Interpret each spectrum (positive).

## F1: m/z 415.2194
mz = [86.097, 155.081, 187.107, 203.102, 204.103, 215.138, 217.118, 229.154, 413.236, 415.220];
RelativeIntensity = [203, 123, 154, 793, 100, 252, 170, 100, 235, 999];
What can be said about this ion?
Best ion formula, uncertain: C18H31N4O7+. A better scan would help confirm this. Confidence 0.57. RT = 2.1 min.
Peaks:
  415.220: C18H31N4O7+ (precursor)
  229.154: C11H21N2O3+
  217.118: C9H17N2O4+
  203.102: C8H15N2O4+
  155.081: C7H11N2O2+
  86.097: C5H12N+

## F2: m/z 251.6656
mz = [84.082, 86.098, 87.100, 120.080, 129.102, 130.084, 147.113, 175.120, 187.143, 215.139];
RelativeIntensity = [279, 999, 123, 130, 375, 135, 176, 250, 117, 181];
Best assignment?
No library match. Formula: undetermined. RT = 2.1 min

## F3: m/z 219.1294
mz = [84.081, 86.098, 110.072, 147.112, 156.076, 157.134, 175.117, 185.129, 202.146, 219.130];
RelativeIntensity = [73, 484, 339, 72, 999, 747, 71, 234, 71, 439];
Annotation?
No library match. Formula: undetermined. Small ions: 157.134 C8H17N2O+, 84.081 C5H10N+. RT = 1.8 min

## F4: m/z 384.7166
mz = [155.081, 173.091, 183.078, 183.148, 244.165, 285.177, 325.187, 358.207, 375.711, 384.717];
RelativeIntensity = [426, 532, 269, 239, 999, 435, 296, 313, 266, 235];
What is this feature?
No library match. Formula: undetermined. Small ions: 173.091 C7H13N2O3+, 155.081 C7H11N2O2+. RT = 2.0 min

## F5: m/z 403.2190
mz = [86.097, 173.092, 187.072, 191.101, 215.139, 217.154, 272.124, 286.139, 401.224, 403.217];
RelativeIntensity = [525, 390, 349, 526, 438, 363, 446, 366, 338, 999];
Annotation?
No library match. Formula: undetermined. Small ions: 173.092 C7H13N2O3+. RT = 2.1 min

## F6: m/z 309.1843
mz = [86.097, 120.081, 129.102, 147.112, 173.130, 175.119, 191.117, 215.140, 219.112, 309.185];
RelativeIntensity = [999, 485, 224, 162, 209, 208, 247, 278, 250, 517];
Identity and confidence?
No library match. Formula: undetermined. Small ions: 129.102 C6H13N2O+, 120.081 C8H10N+. Possible markers: 120.081 (phenylalanine immonium). RT = 2.0 min

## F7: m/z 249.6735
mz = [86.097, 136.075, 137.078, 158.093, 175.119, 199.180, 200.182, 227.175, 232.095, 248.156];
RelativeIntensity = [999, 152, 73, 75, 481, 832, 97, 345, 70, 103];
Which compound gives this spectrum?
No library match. Formula: undetermined. RT = 2.0 min

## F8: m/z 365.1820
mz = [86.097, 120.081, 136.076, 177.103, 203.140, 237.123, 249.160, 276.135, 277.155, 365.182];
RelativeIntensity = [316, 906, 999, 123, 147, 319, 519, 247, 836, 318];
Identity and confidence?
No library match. Formula candidates: C17H25N4O5+ 0.41. Small ions: 136.076 C8H10NO+, 120.081 C8H10N+. Possible markers: 136.076 (tyrosine immonium), 120.081 (phenylalanine immonium). RT = 2.1 min

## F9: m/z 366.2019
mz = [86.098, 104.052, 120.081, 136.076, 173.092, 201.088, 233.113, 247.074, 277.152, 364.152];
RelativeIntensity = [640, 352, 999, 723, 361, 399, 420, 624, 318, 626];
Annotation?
Best ion formula, uncertain: C18H28N3O5+. Confidence 0.86. RT = 2.2 min.
Candidates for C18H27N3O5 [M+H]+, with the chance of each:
  Tyr-Leu-Ala, CC(C)CC(NC(=O)C(N)Cc1ccc(O)cc1)C(=O)NC(C)C(=O)O, p=7%
  Tyr-Ile-Ala, CCC(C)C(NC(=O)C(N)Cc1ccc(O)cc1)C(=O)NC(C)C(=O)O, p=5%
  Leu-Tyr-Ala, CC(C)CC(N)C(=O)NC(Cc1ccc(O)cc1)C(=O)NC(C)C(=O)O, p=4%
  Tyr-Ala-Ile, CCC(C)C(NC(=O)C(C)NC(=O)C(N)Cc1ccc(O)cc1)C(=O)O, p=3%
  Leu-Ser-Phe, CC(C)CC(N)C(=O)NC(CO)C(=O)NC(Cc1ccccc1)C(=O)O, p=3%
  none of these, p=78%
Peaks:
  233.113: C9H17N2O5+
  173.092: C7H13N2O3+
  136.076: C8H10NO+
  120.081: C8H10N+

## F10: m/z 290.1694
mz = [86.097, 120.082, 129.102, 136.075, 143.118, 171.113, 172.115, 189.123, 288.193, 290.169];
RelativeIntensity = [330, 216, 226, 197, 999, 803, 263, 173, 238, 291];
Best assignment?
Best ion formula, uncertain: C12H24N3O5+. A better scan would help confirm this. Confidence 0.87. RT = 1.9 min.
Candidates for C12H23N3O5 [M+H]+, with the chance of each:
  Ala-Ser-Ile, CCC(C)C(NC(=O)C(CO)NC(=O)C(C)N)C(=O)O, p=24%
  Ser-Ala-Ile, CCC(C)C(NC(=O)C(C)NC(=O)C(N)CO)C(=O)O, p=9%
  none of these, p=67%
Peaks:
  290.169: C12H24N3O5+ (precursor)
  189.123: C8H17N2O3+
  171.113: C8H15N2O2+
  143.118: C7H15N2O+
  136.075: C8H10NO+
  129.102: C6H13N2O+
  86.097: C5H12N+

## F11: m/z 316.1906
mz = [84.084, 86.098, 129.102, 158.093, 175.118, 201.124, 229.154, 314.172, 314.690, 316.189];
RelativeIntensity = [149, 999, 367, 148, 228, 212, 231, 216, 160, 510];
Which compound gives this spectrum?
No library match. Formula: undetermined. Small ions: 129.102 C6H13N2O+. RT = 2.0 min

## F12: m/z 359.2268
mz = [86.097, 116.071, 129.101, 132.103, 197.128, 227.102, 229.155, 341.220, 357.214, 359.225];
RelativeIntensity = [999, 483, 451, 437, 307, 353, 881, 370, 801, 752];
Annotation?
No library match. Formula: undetermined. Small ions: 132.103 C6H14NO2+, 116.071 C5H10NO2+, 86.097 C5H12N+. Possible markers: 86.097 (leucine or isoleucine immonium). RT = 2.2 min

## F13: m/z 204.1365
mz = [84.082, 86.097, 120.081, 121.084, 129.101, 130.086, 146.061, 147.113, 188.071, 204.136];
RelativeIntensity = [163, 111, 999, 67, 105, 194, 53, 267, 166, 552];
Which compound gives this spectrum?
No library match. Formula: undetermined. Small ions: 147.113 C6H15N2O2+, 86.097 C5H12N+. RT = 2.0 min

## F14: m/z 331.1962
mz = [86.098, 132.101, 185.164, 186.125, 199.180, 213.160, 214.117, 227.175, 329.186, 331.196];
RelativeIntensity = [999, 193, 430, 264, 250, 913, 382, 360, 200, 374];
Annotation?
C14H27N4O5+; most likely C14H26N4O5 as [M+H]+. No structure assigned. Confidence 0.96. RT = 1.9 min.
Peaks:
  331.196: C14H27N4O5+ (precursor)
  227.175: C12H23N2O2+
  213.160: C11H21N2O2+
  199.180: C11H23N2O+
  185.164: C10H21N2O+
  132.101: C6H14NO2+

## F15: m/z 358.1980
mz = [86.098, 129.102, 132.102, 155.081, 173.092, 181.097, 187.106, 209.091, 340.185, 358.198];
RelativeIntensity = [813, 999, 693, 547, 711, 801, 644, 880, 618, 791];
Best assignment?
C16H28N3O6+; most likely C16H27N3O6 as [M+H]+. No structure assigned. RT = 2.1 min

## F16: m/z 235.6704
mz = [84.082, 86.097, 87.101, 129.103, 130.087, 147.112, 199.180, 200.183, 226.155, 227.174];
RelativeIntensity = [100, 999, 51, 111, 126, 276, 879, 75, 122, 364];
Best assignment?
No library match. Formula: undetermined. RT = 2.1 min

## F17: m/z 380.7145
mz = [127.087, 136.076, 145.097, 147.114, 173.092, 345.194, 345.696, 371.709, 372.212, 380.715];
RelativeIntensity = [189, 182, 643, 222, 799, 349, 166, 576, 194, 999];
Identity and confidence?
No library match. Formula: undetermined. Small ions: 173.092 C7H13N2O3+, 145.097 C6H13N2O2+, 136.076 C8H10NO+, 127.087 C6H11N2O+. Possible markers: 136.076 (tyrosine immonium). RT = 1.8 min

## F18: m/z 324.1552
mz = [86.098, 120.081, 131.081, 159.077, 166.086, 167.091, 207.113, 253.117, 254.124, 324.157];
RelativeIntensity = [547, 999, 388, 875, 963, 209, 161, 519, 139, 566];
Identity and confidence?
Likely Ala-Ser-Phe, CC(N)C(=O)NC(CO)C(=O)NC(Cc1ccccc1)C(=O)O or a close isomer (C15H21N3O5, [M+H]+). Confidence 0.73. RT = 2.0 min.
Candidates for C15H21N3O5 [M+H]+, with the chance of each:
  Ala-Ser-Phe, CC(N)C(=O)NC(CO)C(=O)NC(Cc1ccccc1)C(=O)O, p=73%
  none of these, p=27%
Peaks:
  324.157: C15H22N3O5+ (precursor)
  207.113: C11H15N2O2+
  166.086: C9H12NO2+
  159.077: C6H11N2O3+
  131.081: C5H11N2O2+
  120.081: C8H10N+

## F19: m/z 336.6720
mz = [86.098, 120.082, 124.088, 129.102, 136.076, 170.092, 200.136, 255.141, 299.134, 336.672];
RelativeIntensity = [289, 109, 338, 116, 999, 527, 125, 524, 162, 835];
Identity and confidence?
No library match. Formula: undetermined. Small ions: 136.076 C8H10NO+, 129.102 C6H13N2O+. Possible markers: 136.076 (tyrosine immonium). RT = 2.1 min

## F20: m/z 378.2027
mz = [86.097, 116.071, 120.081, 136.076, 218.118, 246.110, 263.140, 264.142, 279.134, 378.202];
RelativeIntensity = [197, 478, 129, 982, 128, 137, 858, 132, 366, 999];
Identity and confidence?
Tentatively Val-Tyr-Pro, CC(C)C(N)C(=O)NC(Cc1ccc(O)cc1)C(=O)N1CCCC1C(=O)O or a related isomer (C19H27N3O5, [M+H]+). Class: Carboxylic acids and derivatives. Confidence 0.52. RT = 2.1 min.
Candidates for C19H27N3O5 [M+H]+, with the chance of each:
  Val-Tyr-Pro, CC(C)C(N)C(=O)NC(Cc1ccc(O)cc1)C(=O)N1CCCC1C(=O)O, p=13%
  NCCCCC(=O)NC(Cc1ccc(O)cc1)C(=O)N1CCCC1C(=O)O (in silico), p=11%
  Tyr-Val-Pro, CC(C)C(NC(=O)C(N)Cc1ccc(O)cc1)C(=O)N1CCCC1C(=O)O, p=7%
  none of these, p=69%
Peaks:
  378.202: C19H28N3O5+ (precursor)
  279.134: C14H19N2O4+
  263.140: C14H19N2O3+
  218.118: C13H16NO2+
  136.076: C8H10NO+
  120.081: C8H10N+
  116.071: C5H10NO2+
  86.097: C5H12N+

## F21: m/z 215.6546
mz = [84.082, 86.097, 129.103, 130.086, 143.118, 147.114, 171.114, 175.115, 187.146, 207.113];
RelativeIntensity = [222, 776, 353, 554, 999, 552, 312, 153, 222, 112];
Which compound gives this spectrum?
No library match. Formula: undetermined. RT = 2.1 min

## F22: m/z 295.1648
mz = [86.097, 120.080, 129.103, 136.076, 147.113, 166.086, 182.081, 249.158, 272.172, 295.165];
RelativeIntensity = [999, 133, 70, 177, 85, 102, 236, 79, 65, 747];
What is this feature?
C15H23N2O4+; most likely C15H22N2O4 as [M+H]+. No structure assigned. A better scan would help confirm this. Confidence 0.89. RT = 2.0 min.
Peaks:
  295.165: C15H23N2O4+ (precursor)
  182.081: C9H12NO3+
  166.086: C9H12NO2+
  147.113: C6H15N2O2+
  136.076: C8H10NO+
  129.103: C6H13N2O+
  120.080: C8H10N+
  86.097: C5H12N+

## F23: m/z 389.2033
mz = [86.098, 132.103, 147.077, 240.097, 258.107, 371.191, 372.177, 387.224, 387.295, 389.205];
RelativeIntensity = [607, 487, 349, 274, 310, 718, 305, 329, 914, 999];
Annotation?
C16H29N4O7+; most likely C16H28N4O7 as [M+H]+. No structure assigned. Confidence 0.74. RT = 1.9 min.
Peaks:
  389.205: C16H29N4O7+ (precursor)
  372.177: C16H26N3O7+
  371.191: C16H27N4O6+
  240.097: C10H14N3O4+
  147.077: C5H11N2O3+
  132.103: C6H14NO2+

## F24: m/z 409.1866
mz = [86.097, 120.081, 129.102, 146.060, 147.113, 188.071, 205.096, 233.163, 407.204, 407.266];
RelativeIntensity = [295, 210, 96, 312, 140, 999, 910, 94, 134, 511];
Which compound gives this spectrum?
Ion formula C22H25N4O4+; adduct and structure open. A better scan would help confirm this. Confidence 0.94. RT = 1.9 min.
Peaks:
  188.071: C11H10NO2+
  147.113: C6H15N2O2+
  146.060: C9H8NO+
  129.102: C6H13N2O+
  120.081: C8H10N+
  86.097: C5H12N+

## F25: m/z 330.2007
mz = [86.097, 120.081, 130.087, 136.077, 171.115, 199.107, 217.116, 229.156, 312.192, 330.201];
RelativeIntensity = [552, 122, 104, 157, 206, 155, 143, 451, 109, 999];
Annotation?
C15H28N3O5+; most likely C15H27N3O5 as [M+H]+. No structure assigned. Confidence 0.87. RT = 2.1 min.
Peaks:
  330.201: C15H28N3O5+ (precursor)
  312.192: C15H26N3O4+
  199.107: C9H15N2O3+
  130.087: C6H12NO2+
  120.081: C8H10N+
  86.097: C5H12N+

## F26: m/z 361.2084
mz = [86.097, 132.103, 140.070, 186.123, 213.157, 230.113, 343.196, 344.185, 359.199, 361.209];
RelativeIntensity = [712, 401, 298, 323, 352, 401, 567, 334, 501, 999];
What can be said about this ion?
Best ion formula, uncertain: C15H29N4O6+. This ion alone may not settle the call. Confidence 0.67. RT = 1.9 min.
Peaks:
  361.209: C15H29N4O6+ (precursor)
  186.123: C8H16N3O2+
  140.070: C7H10NO2+
  132.103: C6H14NO2+
  86.097: C5H12N+

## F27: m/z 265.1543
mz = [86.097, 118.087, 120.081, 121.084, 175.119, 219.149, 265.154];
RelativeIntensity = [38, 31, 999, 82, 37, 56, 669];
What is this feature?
Likely Phenylalanylvaline, CC(C)C(NC(=O)C(N)Cc1ccccc1)C(=O)O or a close isomer (C14H20N2O3, [M+H]+). Confidence 0.81. RT = 2.1 min.
Candidates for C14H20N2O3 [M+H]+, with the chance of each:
  Phenylalanylvaline, CC(C)C(NC(=O)C(N)Cc1ccccc1)C(=O)O, p=81%
  none of these, p=19%
Peaks:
  265.154: C14H21N2O3+ (precursor)
  219.149: C13H19N2O+
  120.081: C8H10N+

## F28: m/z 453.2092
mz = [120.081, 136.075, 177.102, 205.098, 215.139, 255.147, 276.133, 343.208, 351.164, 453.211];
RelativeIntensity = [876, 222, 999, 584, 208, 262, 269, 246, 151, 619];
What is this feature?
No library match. Formula: undetermined. Small ions: 120.081 C8H10N+. Possible markers: 120.081 (phenylalanine immonium). RT = 2.2 min

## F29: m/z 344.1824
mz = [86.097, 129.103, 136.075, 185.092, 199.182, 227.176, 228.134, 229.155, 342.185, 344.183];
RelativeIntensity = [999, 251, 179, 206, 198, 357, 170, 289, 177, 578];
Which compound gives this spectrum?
Best ion formula, uncertain: C15H26N3O6+. A better scan would help confirm this. Confidence 0.71. RT = 2.2 min.
Peaks:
  344.183: C15H26N3O6+ (precursor)
  229.155: C11H21N2O3+
  228.134: C10H18N3O3+
  227.176: C12H23N2O2+
  185.092: C8H13N2O3+
  129.103: C6H13N2O+
  86.097: C5H12N+

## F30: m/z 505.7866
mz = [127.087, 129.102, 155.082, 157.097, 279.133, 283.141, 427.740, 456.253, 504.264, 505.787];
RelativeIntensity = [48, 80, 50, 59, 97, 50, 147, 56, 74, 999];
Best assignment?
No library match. Formula: undetermined. Losses from the precursor: C6H6 to 427.740. Small ions: 157.097 C7H13N2O2+, 155.082 C7H11N2O2+, 127.087 C6H11N2O+. RT = 2.2 min

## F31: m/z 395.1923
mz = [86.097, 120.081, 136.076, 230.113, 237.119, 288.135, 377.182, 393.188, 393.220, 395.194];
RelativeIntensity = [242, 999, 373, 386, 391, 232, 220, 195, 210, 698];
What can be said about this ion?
Best ion formula, uncertain: C18H27N4O6+. Confidence 0.84. RT = 2.1 min.
Peaks:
  395.194: C18H27N4O6+ (precursor)
  377.182: C18H25N4O5+
  288.135: C15H18N3O3+
  237.119: C7H17N4O5+
  230.113: C9H16N3O4+
  136.076: C8H10NO+
  120.081: C8H10N+
  86.097: C5H12N+

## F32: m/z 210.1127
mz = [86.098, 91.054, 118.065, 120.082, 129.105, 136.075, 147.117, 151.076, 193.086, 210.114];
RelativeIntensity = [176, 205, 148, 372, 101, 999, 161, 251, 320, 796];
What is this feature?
[M+H]+ of C11H15NO3, probably Tyrosine ethyl ester, CCOC(=O)C(N)Cc1ccc(O)cc1. Confidence 0.74. RT = 2.1 min.
Candidates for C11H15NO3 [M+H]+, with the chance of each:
  Tyrosine ethyl ester, CCOC(=O)C(N)Cc1ccc(O)cc1, p=74%
  none of these, p=26%
Peaks:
  210.114: C11H16NO3+ (precursor)
  193.086: C11H13O3+
  151.076: C9H11O2+
  136.075: C8H10NO+ tyrosine immonium
  120.082: C8H10N+ phenylalanine immonium
  118.065: C8H8N+
  91.054: C7H7+ benzyl/tropylium

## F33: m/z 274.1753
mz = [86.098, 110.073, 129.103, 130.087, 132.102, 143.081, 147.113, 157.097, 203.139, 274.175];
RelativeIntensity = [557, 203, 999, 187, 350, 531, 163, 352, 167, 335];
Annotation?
C12H24N3O4+; most likely C12H23N3O4 as [M+H]+. No structure assigned. A better scan would help confirm this. Confidence 0.75. RT = 1.9 min.
Candidates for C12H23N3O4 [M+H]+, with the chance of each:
  Ala-Ala-Leu, CC(C)CC(NC(=O)C(C)NC(=O)C(C)N)C(=O)O, p=25%
  Ala-Ala-Ile, CCC(C)C(NC(=O)C(C)NC(=O)C(C)N)C(=O)O, p=6%
  none of these, p=69%
Peaks:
  203.139: C9H19N2O3+
  157.097: C7H13N2O2+
  147.113: C6H15N2O2+
  143.081: C6H11N2O2+
  132.102: C6H14NO2+
  130.087: C6H12NO2+
  129.103: C6H13N2O+

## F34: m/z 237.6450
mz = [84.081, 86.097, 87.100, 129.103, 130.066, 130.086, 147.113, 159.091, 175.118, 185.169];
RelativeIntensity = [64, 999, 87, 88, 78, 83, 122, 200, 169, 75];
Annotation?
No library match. Formula: undetermined. RT = 2.2 min

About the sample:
Species: Mus musculus
MS platform: maXis
Preparation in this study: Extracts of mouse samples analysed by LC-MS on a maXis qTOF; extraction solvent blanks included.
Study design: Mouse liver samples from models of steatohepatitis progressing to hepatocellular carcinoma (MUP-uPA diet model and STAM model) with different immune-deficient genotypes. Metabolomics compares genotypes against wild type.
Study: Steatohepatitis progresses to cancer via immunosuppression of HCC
